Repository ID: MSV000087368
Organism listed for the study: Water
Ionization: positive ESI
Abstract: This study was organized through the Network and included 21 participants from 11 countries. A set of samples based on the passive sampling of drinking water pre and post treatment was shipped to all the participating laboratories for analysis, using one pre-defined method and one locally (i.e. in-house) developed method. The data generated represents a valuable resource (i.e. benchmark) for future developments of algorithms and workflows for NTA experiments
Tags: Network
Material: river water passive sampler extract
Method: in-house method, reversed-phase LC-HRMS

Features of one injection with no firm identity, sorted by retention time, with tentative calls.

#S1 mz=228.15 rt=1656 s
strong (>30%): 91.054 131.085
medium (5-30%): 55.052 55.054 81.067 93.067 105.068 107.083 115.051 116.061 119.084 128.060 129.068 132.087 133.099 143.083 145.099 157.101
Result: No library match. Formula: undetermined. By mass alone: 55.054 C4H7+.

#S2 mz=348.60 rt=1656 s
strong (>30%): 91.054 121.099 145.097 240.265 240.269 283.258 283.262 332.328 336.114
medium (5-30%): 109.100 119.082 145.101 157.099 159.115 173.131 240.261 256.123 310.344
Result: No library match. Formula: undetermined.

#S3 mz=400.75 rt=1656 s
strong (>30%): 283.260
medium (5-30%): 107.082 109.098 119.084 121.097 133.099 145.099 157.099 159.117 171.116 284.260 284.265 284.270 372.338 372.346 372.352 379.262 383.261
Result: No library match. Formula: undetermined. By mass alone: 159.117 C12H15+, 121.097 C4H13N2O2+, 107.082 C3H11N2O2+.

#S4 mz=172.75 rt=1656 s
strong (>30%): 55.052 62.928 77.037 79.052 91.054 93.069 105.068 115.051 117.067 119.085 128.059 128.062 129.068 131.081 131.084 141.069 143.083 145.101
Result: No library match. Formula: undetermined.

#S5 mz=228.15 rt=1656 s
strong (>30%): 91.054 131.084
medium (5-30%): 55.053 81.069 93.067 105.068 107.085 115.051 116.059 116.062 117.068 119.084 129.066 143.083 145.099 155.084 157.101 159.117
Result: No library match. Formula: undetermined. By mass alone: 159.117 C12H15+.

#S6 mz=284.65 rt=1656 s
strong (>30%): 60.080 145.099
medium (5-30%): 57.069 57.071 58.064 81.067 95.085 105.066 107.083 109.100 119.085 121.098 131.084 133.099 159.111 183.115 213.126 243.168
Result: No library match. Formula: undetermined.

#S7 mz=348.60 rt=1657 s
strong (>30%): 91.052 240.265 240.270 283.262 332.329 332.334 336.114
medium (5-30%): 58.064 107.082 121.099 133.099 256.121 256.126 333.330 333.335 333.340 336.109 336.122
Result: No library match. Formula: undetermined. By mass alone: 107.082 C3H11N2O2+.

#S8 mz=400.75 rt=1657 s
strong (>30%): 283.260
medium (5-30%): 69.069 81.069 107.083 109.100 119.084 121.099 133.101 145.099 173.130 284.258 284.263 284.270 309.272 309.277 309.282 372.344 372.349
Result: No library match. Formula: undetermined.

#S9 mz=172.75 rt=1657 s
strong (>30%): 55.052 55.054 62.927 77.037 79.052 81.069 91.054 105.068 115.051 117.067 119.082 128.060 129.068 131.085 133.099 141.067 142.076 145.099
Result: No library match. Formula: undetermined.

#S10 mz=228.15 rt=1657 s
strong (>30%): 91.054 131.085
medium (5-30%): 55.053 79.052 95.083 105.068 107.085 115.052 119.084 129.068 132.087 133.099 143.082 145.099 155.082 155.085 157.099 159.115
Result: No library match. Formula: undetermined. By mass alone: 155.085 C12H11+.

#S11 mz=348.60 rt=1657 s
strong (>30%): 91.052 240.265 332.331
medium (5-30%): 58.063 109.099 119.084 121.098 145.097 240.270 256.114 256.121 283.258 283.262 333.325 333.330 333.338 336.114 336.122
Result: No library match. Formula: undetermined. By mass alone: 121.098 C4H13N2O2+.

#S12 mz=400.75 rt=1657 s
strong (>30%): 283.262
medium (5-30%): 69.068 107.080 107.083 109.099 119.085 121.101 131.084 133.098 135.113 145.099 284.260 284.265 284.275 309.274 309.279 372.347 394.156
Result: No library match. Formula: undetermined. By mass alone: 119.085 C9H11+.

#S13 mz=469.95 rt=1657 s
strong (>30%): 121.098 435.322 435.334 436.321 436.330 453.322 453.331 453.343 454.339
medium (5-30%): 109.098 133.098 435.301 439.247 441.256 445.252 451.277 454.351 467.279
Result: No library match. Formula: undetermined. By mass alone: 121.098 C4H13N2O2+.

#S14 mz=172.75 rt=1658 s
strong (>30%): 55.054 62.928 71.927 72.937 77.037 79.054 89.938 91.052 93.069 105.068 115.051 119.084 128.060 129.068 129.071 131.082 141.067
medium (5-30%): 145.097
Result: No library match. Formula: undetermined.

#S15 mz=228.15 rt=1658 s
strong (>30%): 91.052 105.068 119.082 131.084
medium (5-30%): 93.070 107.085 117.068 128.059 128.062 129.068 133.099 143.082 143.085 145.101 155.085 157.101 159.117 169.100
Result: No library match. Formula: undetermined. By mass alone: 159.117 C12H15+, 155.085 C12H11+, 93.070 C7H9+.

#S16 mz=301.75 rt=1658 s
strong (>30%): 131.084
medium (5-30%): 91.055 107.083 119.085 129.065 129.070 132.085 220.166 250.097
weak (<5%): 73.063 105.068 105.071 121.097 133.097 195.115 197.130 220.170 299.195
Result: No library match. Formula: undetermined.

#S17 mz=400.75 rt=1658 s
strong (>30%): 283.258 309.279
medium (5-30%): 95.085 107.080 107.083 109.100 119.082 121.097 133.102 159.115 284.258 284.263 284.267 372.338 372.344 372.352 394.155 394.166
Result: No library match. Formula: undetermined. By mass alone: 121.097 C4H13N2O2+, 95.085 C7H11+.

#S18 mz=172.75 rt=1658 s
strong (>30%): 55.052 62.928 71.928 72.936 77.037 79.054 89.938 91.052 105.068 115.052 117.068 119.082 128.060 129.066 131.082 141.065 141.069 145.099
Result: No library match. Formula: undetermined.

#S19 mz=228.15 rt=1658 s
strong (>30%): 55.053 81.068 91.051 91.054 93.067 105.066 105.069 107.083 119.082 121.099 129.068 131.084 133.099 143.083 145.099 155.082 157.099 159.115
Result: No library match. Formula: undetermined.

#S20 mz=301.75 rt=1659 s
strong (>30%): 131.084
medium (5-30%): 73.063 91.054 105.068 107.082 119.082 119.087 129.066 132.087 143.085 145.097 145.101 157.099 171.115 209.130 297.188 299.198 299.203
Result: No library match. Formula: undetermined.

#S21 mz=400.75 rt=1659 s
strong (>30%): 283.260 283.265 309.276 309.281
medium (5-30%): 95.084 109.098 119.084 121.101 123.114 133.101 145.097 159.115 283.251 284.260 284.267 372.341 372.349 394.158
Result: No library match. Formula: undetermined.

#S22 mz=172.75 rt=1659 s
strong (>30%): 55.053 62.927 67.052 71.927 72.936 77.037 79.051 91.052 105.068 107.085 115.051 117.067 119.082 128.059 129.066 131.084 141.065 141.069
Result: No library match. Formula: undetermined.

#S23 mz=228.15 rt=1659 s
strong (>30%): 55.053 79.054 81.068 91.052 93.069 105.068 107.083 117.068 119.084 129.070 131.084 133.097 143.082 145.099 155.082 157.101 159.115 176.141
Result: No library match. Formula: undetermined. By mass alone: 129.070 C10H9+.

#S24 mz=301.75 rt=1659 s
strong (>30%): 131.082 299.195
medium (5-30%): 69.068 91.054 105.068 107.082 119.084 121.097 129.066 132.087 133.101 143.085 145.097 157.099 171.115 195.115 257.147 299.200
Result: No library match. Formula: undetermined.

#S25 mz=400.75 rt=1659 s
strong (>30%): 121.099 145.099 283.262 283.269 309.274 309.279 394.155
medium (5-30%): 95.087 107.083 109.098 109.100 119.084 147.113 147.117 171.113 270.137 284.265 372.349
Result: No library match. Formula: undetermined. By mass alone: 171.113 C8H15N2O2+, 147.117 C11H15+, 147.113 C6H15N2O2+.
